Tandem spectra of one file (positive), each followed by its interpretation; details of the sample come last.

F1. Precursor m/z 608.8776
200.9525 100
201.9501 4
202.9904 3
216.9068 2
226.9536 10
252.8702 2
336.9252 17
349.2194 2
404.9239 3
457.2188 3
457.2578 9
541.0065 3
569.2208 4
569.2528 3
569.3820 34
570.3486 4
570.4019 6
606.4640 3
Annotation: Likely inorganic or metal-containing ion. RT 9.4 min.

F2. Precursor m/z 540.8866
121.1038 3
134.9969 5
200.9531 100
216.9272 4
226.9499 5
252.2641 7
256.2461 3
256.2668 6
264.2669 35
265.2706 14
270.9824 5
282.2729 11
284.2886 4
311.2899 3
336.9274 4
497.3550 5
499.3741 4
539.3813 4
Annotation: Likely inorganic or metal-containing ion. A better scan would help confirm this. RT 9.4 min.

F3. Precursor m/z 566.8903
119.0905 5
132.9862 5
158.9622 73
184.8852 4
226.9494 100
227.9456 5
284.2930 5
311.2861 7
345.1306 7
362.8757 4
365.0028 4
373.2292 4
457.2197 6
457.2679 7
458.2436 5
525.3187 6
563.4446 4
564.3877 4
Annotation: Probably not a sample metabolite as such: salt cluster ion, C8O8F12Na5+. RT 9.4 min.

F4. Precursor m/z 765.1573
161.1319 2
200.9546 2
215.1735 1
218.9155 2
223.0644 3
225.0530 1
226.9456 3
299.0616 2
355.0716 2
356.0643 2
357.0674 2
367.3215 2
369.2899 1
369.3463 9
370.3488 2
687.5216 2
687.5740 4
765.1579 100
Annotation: Likely siloxane background ion. A better scan would help confirm this. RT 9.5 min.

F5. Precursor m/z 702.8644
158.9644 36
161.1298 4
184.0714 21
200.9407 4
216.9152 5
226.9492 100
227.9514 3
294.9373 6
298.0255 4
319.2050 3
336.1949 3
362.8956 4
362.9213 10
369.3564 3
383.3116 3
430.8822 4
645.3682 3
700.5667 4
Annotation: Probably not a sample metabolite as such: salt cluster ion, C10O10F15Na6+. RT 9.6 min.

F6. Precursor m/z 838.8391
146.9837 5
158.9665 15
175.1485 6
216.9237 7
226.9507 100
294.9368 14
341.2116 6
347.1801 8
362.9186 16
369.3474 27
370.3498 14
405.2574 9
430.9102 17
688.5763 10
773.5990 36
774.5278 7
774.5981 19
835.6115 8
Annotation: Probably not a sample metabolite as such: salt cluster ion, C12H8O20F6Na11+. A better scan would help confirm this. RT 9.6 min.

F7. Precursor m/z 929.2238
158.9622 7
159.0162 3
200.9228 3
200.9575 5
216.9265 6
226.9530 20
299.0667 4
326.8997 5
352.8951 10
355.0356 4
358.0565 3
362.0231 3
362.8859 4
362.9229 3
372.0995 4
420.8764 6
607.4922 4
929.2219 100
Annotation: Likely siloxane background ion. A better scan would help confirm this. RT 9.7 min.

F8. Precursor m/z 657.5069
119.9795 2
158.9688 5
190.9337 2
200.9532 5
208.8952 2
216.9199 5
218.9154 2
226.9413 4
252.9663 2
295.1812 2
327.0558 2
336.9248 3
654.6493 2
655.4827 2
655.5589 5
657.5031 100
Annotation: Best ion formula, uncertain: C39H70NaO6+. A better scan would help confirm this. RT 9.7 min.

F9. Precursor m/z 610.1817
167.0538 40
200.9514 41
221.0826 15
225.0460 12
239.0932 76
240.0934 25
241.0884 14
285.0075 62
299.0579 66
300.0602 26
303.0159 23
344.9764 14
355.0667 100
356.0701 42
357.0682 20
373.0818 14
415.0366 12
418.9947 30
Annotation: Likely siloxane background ion. RT 9.7 min.

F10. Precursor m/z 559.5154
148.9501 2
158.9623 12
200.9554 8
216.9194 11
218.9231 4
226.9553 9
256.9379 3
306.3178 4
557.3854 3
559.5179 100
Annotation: Likely inorganic or metal-containing ion. RT 9.9 min.

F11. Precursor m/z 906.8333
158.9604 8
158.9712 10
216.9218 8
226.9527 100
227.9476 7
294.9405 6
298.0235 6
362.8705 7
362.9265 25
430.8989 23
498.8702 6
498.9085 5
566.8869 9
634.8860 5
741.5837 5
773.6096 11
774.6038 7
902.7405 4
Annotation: Probably not a sample metabolite as such: salt cluster ion, C13H9O22F6Na12+. A better scan would help confirm this. RT 10.0 min.

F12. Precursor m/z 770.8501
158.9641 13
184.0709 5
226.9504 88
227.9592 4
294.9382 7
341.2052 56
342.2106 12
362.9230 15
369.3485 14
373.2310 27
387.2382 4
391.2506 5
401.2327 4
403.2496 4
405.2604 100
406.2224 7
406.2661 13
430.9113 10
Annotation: Probably not a sample metabolite as such: salt cluster ion, C11H7O18F6Na10+. A better scan would help confirm this. RT 10.0 min.

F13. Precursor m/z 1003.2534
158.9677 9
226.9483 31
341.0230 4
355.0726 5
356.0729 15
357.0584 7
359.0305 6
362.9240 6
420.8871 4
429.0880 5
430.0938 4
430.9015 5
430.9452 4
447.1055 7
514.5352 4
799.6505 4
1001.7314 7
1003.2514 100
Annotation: Likely siloxane background ion. A better scan would help confirm this. RT 10.2 min.

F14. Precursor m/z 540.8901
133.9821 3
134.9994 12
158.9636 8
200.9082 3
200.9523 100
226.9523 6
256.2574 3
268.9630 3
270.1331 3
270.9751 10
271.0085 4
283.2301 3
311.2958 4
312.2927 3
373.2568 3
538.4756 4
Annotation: Likely inorganic or metal-containing ion. RT 10.2 min.

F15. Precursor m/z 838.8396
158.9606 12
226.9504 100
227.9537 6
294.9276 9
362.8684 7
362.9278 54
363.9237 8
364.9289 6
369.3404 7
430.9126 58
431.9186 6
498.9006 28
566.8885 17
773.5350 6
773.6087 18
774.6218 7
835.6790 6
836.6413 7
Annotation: Probably not a sample metabolite as such: salt cluster ion, C12H12O24Na13+. RT 10.2 min.

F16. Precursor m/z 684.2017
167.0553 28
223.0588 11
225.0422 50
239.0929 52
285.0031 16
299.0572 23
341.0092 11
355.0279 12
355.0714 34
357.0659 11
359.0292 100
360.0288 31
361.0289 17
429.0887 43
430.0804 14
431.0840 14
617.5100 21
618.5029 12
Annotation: Likely siloxane background ion. RT 10.3 min.

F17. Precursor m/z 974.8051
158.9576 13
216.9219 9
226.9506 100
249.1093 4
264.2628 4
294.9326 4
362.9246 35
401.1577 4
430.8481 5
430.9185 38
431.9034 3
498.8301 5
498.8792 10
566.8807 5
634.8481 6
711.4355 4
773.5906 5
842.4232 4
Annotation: Best ion formula, uncertain: C63H108NO6+. A better scan would help confirm this. Some main peaks are unassigned, so the spectrum may be mixed. RT 10.3 min.

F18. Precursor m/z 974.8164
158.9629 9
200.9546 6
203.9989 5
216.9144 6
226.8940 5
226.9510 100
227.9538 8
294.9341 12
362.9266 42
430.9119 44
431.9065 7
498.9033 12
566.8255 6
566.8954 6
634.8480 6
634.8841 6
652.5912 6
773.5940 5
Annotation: Probably not a sample metabolite as such: salt cluster ion, C14H14O28Na15+. RT 10.3 min.

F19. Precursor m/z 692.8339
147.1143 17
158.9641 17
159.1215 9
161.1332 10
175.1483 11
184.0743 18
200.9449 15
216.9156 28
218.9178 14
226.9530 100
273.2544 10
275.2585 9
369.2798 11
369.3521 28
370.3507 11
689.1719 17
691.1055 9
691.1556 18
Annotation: Likely inorganic or metal-containing ion. A better scan would help confirm this. RT 10.4 min.

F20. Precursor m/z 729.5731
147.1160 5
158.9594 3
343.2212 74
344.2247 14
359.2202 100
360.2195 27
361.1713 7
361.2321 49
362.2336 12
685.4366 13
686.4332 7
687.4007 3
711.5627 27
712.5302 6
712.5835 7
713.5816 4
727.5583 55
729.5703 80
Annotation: Neutral losses: H2O to 711.5627. Formula candidates: C44H77N2O6+ 0.21. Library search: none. RT 10.4 min.

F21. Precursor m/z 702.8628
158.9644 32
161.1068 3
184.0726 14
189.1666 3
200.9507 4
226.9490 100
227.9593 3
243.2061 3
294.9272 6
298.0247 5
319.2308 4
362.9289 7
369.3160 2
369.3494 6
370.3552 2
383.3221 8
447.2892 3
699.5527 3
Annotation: Probably not a sample metabolite as such: salt cluster ion, C7H14O21P2Na9+. A better scan would help confirm this. RT 10.4 min.

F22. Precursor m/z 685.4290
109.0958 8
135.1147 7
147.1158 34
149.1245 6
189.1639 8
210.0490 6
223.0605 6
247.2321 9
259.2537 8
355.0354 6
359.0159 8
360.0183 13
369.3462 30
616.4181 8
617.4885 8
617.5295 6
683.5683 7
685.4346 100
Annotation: Likely siloxane background ion. A better scan would help confirm this. RT 10.5 min.

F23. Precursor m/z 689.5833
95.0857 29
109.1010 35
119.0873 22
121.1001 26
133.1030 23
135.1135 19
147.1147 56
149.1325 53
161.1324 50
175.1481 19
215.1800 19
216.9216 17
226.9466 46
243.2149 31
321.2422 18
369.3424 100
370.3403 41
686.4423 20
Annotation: By mass alone: 161.1324 C12H17+, 149.1325 C11H17+, 109.1010 C8H13+, 95.0857 C7H11+. Formula: undetermined. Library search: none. RT 10.5 min.

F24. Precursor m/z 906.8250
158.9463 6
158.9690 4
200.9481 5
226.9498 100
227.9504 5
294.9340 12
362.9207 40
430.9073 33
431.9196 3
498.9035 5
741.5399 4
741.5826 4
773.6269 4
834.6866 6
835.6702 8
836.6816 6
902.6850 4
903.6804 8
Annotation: Probably not a sample metabolite as such: salt cluster ion, C13H13O26Na14+. A better scan would help confirm this. RT 10.5 min.

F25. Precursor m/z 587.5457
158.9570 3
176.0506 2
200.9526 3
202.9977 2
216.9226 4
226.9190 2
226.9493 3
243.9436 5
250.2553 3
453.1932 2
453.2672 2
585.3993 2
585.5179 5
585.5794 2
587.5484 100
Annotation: Likely inorganic or metal-containing ion. A better scan would help confirm this. RT 10.6 min.

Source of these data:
Source given for the study: animalia
Instrument: maXis
Preparation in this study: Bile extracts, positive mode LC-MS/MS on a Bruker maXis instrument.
Method: positive mode LC-MS/MS, maXis
Material: bile
Dataset: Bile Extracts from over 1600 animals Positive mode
